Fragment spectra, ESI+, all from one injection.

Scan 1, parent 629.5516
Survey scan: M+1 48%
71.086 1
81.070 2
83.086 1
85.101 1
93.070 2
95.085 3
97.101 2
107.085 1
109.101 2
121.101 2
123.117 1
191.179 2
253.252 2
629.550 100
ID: Ion formula probably C41H73O4+. Eluted at 7.0 min. Energy setting: 23.

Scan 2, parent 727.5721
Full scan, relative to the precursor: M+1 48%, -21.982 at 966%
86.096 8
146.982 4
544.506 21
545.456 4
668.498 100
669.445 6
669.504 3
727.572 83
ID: Neutral losses: C3H9N to 668.498. C39H81N2NaO6P+; most likely C39H81N2O6P as [M+Na]+. No structure assigned. Confidence 0.83. Eluted at 7.0 min. Energy setting: 23.

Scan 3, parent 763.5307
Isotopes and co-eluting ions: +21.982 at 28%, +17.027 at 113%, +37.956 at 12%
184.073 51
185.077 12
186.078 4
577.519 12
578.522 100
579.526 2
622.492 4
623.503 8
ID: The ion is C40H77NO10P+. The selected precursor is its M+1 isotope peak. Eluted at 7.0 min. Energy setting: 23.

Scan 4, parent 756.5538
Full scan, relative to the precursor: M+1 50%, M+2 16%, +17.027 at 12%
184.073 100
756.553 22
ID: C42H79NO8P+; most likely C42H78NO8P as [M+H]+. No structure assigned. Class: Glycerophospholipids. Confidence 0.91. Eluted at 7.0 min. Energy setting: 23.

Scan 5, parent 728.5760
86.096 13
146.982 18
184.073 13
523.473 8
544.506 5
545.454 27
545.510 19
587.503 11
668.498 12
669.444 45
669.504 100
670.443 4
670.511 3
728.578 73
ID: Neutral losses: C3H9N to 669.504. Ion formula probably C39H81N2NaO6P+. The selected precursor is its M+1 isotope peak. The spectrum may be mixed. Eluted at 7.0 min. Energy setting: 23.

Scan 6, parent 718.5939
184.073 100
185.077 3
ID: [M+H]+ of SM 35:1;O2, C40H81N2O6P. The selected precursor is its M+1 isotope peak. Confidence 0.92. The spectrum may be mixed. Eluted at 7.0 min. Energy setting: 23.

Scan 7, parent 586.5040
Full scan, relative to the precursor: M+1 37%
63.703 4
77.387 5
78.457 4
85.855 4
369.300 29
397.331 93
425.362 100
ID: C34H68NO6+; most likely C34H64O6 as [M+NH4]+. No structure assigned. Confidence 1.00. Eluted at 7.0 min. Energy setting: 23.

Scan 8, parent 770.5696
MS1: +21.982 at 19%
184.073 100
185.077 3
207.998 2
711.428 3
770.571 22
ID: Ion formula probably C43H81NO8P+. Confidence 0.81. Eluted at 7.0 min. Energy setting: 23.

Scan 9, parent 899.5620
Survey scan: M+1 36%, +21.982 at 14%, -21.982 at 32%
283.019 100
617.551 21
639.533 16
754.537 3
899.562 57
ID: C46H85NaO13P+; most likely C46H85O13P as [M+Na]+. No structure assigned. Class: Glycerophospholipids. Confidence 0.88. Eluted at 7.0 min. Energy setting: 23.

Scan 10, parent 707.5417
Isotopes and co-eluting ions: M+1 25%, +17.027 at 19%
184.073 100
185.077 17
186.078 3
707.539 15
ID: Likely the lipid PC 30:0 (C38H76NO8P, [M+H]+). The selected precursor is its M+1 isotope peak. Confidence 0.90. Eluted at 7.0 min. Energy setting: 23.

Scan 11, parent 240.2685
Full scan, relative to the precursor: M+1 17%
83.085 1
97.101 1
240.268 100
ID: The ion is C16H34N+. Confidence 1.00. Eluted at 7.0 min. Energy setting: 23.

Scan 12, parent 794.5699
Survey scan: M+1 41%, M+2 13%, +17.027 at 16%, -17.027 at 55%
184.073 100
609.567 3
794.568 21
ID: C45H81NO8P+; most likely C45H80NO8P as [M+H]+. No structure assigned. Class: Glycerophospholipids. Confidence 0.84. Eluted at 7.0 min. Energy setting: 23.

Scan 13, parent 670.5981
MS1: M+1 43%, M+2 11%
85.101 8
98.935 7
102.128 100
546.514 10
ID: Ion formula probably C40H80NO6+. Confidence 0.51. Eluted at 7.0 min. Energy setting: 23.

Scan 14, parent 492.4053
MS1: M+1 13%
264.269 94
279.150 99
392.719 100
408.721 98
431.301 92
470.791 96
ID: Ion formula probably C30H54NO4+. This scan alone may not settle the call. Some main peaks are unassigned, so the spectrum may be mixed. Eluted at 7.0 min. Energy setting: 23.

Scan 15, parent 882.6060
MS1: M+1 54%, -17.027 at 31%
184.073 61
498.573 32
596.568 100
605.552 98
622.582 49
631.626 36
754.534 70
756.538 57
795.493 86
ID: The ion is C45H89NO13P+. Class: Glycerophospholipids. This ion alone may not settle the call. Confidence 0.92. Eluted at 7.1 min. Energy setting: 23.

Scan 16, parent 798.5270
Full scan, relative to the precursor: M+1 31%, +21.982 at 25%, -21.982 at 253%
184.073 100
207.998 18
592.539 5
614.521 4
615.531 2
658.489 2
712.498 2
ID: Ion formula probably C41H78NNaO10P+. This ion alone may not settle the call. Confidence 0.76. Eluted at 7.1 min. Energy setting: 23.

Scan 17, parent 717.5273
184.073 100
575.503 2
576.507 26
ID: Ion formula probably C39H75NO8P+. Class: Glycerophospholipids. The selected precursor is its M+1 isotope peak. Confidence 0.88. The spectrum may be mixed. Eluted at 7.1 min. Energy setting: 23.

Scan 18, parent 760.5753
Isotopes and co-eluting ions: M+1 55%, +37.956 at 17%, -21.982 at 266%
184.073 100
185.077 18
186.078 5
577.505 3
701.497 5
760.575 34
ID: Likely the lipid PC 34:2 (C42H80NO8P, [M+H]+). The selected precursor is its M+2 isotope peak. Confidence 0.78. Eluted at 7.1 min. Energy setting: 23.

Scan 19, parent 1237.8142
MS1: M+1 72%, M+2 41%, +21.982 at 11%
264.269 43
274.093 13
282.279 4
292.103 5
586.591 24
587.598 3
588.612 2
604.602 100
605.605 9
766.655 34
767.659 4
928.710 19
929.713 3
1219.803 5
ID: C63H117N2O21+; most likely C63H116N2O21 as [M+H]+. No structure assigned. Some main peaks are unassigned, so the spectrum may be mixed. Eluted at 7.1 min. Energy setting: 23.

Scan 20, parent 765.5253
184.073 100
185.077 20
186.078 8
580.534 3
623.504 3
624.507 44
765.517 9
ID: Neutral losses: C2H8NO4P to 624.507. The ion is C43H75NO8P+. Class: Glycerophospholipids. The selected precursor is its M+1 isotope peak. Confidence 0.97. The spectrum may be mixed. Eluted at 7.1 min. Energy setting: 23.

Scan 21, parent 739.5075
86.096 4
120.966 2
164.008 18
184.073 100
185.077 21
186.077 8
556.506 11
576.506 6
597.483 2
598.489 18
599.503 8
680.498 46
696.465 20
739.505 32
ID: Ion formula probably C39H74NNaO8P+. The selected precursor is its M+1 isotope peak. Confidence 0.76. The spectrum may be mixed. Eluted at 7.1 min. Energy setting: 23.

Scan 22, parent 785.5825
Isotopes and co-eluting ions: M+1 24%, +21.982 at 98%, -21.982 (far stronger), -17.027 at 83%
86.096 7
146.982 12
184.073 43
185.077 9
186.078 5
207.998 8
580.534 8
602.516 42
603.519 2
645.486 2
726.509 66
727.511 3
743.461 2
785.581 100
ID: Neutral losses: C3H9N to 726.509. Ion formula probably C43H82N2O8P+. This ion alone may not settle the call. Confidence 0.69. Eluted at 7.1 min. Energy setting: 23.

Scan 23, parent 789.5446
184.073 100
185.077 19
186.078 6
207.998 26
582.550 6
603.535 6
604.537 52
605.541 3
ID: [M+H]+ of PS 36:2, C42H78NO10P. The selected precursor is its M+1 isotope peak. Confidence 0.92. The spectrum may be mixed. Eluted at 7.1 min. Energy setting: 23.

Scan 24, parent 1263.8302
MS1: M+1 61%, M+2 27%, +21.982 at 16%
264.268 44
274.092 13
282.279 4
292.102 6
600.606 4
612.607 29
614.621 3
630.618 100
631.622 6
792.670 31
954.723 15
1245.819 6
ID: The ion is C65H119N2O21+. Some main peaks are unassigned, so the spectrum may be mixed. Eluted at 7.1 min. Energy setting: 23.

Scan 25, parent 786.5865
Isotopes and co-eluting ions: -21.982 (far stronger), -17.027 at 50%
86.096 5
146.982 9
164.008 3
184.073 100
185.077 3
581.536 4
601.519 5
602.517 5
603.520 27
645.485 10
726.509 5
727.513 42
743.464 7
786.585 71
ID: Neutral losses: C3H9N to 727.513. Eluted at 7.2 min. Energy setting: 23.

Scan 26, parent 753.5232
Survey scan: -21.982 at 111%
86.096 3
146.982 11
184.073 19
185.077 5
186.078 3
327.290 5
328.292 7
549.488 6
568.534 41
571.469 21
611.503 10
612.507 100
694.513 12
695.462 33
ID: Ion formula probably C42H75NO8P+. The selected precursor is its M+1 isotope peak. Eluted at 7.2 min. Energy setting: 23.

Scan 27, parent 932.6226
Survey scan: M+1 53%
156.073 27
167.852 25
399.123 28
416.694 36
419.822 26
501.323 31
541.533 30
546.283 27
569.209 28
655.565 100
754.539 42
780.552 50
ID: Ion formula probably C49H91NO13P+. Confidence 0.53. Eluted at 7.2 min. Energy setting: 23.

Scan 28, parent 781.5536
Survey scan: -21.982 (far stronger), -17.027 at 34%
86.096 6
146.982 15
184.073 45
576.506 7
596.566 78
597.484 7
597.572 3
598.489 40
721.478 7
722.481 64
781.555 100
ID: Neutral losses: C3H9N to 722.481. [M+Na]+ of PC 34:2, C42H80NO8P. The selected precursor is its M+1 isotope peak. Confidence 0.92. Eluted at 7.2 min. Energy setting: 23.

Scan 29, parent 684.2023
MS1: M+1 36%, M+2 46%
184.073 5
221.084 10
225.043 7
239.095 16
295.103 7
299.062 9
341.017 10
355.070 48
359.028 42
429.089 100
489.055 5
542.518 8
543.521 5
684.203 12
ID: Likely siloxane background ion. Confidence 0.95. Eluted at 7.2 min. Energy setting: 23.

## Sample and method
Species: Homo sapiens
Mass spectrometer: Thermo Orbitrap Exploris 240
Study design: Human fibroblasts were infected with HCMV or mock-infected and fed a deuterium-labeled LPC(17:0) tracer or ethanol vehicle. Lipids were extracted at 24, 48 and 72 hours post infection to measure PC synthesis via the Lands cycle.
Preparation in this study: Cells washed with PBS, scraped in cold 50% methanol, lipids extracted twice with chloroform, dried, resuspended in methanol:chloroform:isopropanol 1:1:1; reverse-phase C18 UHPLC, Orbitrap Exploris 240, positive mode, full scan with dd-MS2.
Sample metadata: material: cultured fibroblast cells; time: 72 hours post infection; treatment: mock infection; strain: HFF-hTERT fibroblasts
Data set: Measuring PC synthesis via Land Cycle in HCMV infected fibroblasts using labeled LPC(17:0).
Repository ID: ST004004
